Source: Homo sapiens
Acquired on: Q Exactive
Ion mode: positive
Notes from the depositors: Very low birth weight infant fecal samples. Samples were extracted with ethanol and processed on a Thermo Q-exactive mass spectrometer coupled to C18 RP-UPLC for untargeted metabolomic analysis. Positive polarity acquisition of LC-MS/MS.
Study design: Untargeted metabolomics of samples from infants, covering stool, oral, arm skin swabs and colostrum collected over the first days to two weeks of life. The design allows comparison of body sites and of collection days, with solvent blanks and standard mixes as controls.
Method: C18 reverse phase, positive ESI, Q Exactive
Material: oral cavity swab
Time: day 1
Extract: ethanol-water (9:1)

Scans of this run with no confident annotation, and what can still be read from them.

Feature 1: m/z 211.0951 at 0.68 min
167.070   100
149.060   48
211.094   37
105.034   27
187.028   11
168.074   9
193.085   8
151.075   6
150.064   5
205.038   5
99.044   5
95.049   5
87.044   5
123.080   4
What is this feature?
Ion formula probably C11H15O4+. A better scan would help confirm this. (p = 0.69).
Peak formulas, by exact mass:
87.044: C4H7O2+
95.049: C6H7O+
99.044: C5H7O2+
105.034: C7H5O+
149.060: C9H9O2+
151.075: C9H11O2+
167.070: C9H11O3+
193.085: C11H13O3+
211.094: C11H15O4+ (precursor)

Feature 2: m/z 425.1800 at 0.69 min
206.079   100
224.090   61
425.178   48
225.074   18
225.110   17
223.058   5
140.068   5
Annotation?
Ion formula probably C19H30NaO9+. Another ion of the same compound would help confirm this. (p = 0.72).
Peak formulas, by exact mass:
223.058: C9H12NaO5+
225.074: C9H14NaO5+
225.110: C10H18NaO4+
425.178: C19H30NaO9+ (precursor)

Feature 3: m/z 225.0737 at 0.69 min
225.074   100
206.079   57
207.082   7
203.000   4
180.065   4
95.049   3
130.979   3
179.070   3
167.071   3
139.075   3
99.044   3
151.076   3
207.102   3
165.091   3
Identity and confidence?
Ion formula probably C9H14NaO5+. A better scan would help confirm this.

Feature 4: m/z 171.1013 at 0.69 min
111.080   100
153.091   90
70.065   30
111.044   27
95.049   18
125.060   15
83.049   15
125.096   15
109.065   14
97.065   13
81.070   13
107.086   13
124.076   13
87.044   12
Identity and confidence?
Neutral losses: H2O to 153.091, C2H6O to 125.060, C2H4O2 to 111.080, CH2O2 + H2O to 107.086. Fragments with one fitting formula: 107.086 C8H11+, 87.044 C4H7O2+, 81.070 C6H9+. No confident formula. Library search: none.

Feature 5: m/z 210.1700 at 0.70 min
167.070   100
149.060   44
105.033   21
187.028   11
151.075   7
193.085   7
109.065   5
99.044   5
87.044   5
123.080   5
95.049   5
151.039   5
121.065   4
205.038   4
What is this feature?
Ion formula probably C9H24NO4+. The call may need more than this one scan. Much of the strong signal is not assigned to this ion.

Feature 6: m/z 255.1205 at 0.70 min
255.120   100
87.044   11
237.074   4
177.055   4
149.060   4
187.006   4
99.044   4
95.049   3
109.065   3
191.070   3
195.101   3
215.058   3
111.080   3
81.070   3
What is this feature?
Fragments with one fitting formula: 87.044 C4H7O2+, 81.070 C6H9+. No confident formula. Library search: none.

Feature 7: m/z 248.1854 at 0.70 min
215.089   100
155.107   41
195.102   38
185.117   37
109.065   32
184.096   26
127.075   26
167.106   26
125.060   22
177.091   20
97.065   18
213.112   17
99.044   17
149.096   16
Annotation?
Ion formula probably C12H26NO4+. (p = 0.62).
Peak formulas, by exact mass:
97.065: C6H9O+
99.044: C5H7O2+
109.065: C7H9O+
125.060: C7H9O2+
127.075: C7H11O2+
155.107: C9H15O2+
167.106: C10H15O2+
185.117: C10H17O3+

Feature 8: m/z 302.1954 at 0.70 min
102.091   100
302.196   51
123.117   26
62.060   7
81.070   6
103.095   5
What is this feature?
Tentatively CC1(C)CC(OC(=O)CCC(=O)O)CC(C)(C)N1CCO (C15H27NO5, [M+H]+). (p = 0.66).
Peak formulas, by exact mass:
62.060: C2H8NO+
81.070: C6H9+
102.091: C5H12NO+
123.117: C9H15+
302.196: C15H28NO5+ (precursor)
Structure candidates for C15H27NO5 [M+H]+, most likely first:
CC1(C)CC(OC(=O)CCC(=O)O)CC(C)(C)N1CCO: 66%
CC1(C)CC(O)CC(C)(C)N1CCOC(=O)CCC(=O)O: 5%
CCON1C(C)(C)CC(OC(=O)CCC(=O)O)CC1(C)C: 4%
CC(O)N1C(C)(C)CC(OC(=O)CCC(=O)O)CC1(C)C: 3%
not listed: 22%

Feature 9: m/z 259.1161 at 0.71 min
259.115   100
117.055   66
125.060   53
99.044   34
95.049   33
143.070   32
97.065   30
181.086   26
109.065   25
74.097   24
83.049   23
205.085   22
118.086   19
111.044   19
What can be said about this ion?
Neutral losses: 3 H2O to 205.085, C6H10O5 to 97.065. Fragments with one fitting formula: 125.060 C7H9O2+, 118.086 C5H12NO2+, 117.055 C5H9O3+, 74.097 C4H12N+. No confident formula. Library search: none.

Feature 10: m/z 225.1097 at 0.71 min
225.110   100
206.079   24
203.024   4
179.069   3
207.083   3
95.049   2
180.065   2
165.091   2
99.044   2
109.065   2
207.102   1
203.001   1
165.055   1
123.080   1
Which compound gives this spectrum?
Ion C10H18NaO4+, likely [M+Na]+ of C10H18O4; structure open.

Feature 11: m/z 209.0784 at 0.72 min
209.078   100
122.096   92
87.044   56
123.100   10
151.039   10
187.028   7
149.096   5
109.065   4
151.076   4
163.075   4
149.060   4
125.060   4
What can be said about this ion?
Composition C9H14NaO4+; not identified further. Another ion of the same compound would help confirm this.

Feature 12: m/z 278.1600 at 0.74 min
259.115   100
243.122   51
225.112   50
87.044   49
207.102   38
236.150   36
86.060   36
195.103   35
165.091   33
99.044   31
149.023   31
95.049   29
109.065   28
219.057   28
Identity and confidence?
Composition C12H24NO6+; not identified further. A better scan would help confirm this. (p = 0.95).
Peak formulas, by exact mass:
87.044: C4H7O2+
95.049: C6H7O+
99.044: C5H7O2+
109.065: C7H9O+
149.023: C8H5O3+
165.091: C10H13O2+
195.103: C11H15O3+
207.102: C12H15O3+
225.112: C12H17O4+
236.150: C10H22NO5+
243.122: C12H19O5+

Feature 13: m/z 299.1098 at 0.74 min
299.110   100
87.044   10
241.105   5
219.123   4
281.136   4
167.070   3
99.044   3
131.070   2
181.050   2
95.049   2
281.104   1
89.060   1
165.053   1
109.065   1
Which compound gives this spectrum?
Ion formula probably C12H20NaO7+. A better scan would help confirm this. (p = 0.83).
Peak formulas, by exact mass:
87.044: C4H7O2+
89.060: C4H9O2+
95.049: C6H7O+
99.044: C5H7O2+
109.065: C7H9O+
131.070: C6H11O3+
165.053: C7H10NaO3+
167.070: C9H11O3+
181.050: C9H9O4+
219.123: C10H19O5+
241.105: C10H18NaO5+
299.110: C12H20NaO7+ (precursor)
Structure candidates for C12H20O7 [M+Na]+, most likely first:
Triethyl citrate, CCOC(=O)CC(O)(CC(=O)OCC)C(=O)OCC: 24%
3R-[3R-(3R-Hydroxybutyryloxy)-butyryloxy)buteric acid, CC(O)CC(=O)OC(C)CC(=O)OC(C)CC(=O)O: 3%
not listed: 73%

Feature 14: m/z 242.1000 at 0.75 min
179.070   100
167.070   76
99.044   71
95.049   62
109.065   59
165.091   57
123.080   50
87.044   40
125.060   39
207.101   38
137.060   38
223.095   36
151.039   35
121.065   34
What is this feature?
Composition C9H17NNaO5+; not identified further. Another ion of the same compound would help confirm this. (p = 0.98).
Peak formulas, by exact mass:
87.044: C4H7O2+
95.049: C6H7O+
99.044: C5H7O2+
109.065: C7H9O+
121.065: C8H9O+
125.060: C7H9O2+
137.060: C8H9O2+
151.039: C8H7O3+
167.070: C9H11O3+

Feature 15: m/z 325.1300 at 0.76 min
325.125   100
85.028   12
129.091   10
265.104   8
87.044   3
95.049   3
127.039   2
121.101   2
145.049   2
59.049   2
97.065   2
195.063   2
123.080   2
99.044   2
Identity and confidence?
Fragments with one fitting formula: 87.044 C4H7O2+, 85.028 C4H5O2+, 59.049 C3H7O+. No confident formula. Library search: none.
